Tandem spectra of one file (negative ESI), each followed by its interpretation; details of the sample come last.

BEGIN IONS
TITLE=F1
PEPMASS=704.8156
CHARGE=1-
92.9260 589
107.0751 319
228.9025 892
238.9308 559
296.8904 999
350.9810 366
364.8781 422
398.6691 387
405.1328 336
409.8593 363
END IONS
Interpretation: Reads as salt cluster ion (C9H9O18Cl2Na10-). This scan alone may not settle the call. It comes off at 20.2 min. Collision energy 25.

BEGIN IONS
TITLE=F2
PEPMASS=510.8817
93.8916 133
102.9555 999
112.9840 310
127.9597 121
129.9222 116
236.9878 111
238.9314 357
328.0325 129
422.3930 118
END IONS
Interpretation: Reads as inorganic or metal-containing ion. This scan alone may not settle the call. It comes off at 20.2 min. Collision energy 25.

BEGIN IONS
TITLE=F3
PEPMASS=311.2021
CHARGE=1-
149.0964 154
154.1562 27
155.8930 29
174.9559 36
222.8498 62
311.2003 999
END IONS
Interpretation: Ion formula probably C21H27O2-. It comes off at 20.2 min. Collision energy 25.

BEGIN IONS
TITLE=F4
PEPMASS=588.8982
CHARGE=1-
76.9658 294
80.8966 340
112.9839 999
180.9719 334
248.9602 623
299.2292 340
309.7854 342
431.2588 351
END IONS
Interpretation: Reads as inorganic or metal-containing ion. It comes off at 20.3 min. Collision energy 25.

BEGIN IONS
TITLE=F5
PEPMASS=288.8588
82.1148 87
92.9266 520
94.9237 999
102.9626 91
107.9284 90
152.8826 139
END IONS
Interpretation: Reads as inorganic or metal-containing ion. This scan alone may not settle the call. It comes off at 20.3 min. Collision energy 25.

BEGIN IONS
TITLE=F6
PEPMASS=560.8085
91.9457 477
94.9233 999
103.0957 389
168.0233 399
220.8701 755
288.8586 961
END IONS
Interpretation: Reads as inorganic or metal-containing ion. It comes off at 20.3 min. Collision energy 25.

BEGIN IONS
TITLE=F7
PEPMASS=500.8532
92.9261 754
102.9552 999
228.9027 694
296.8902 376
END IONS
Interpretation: Reads as inorganic or metal-containing ion. It comes off at 20.3 min. Collision energy 25.

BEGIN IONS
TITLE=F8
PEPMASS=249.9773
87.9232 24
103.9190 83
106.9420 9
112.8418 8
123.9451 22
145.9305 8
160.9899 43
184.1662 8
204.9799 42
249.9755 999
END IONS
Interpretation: Reads as inorganic or metal-containing ion. It comes off at 20.3 min. Collision energy 25.

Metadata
MS platform: Thermo Q Exactive Orbitrap
Method: negative ion mode
Run type: pooled QC
Run details: chromatography: Reversed phase; ACQUITY UPLC CSH C18 (150 x 2.1mm,1.7um); sample source: Renal cancer cells (RCC4) Factor Value[Ion; material: Renal cancer cells (RCC4)
Study: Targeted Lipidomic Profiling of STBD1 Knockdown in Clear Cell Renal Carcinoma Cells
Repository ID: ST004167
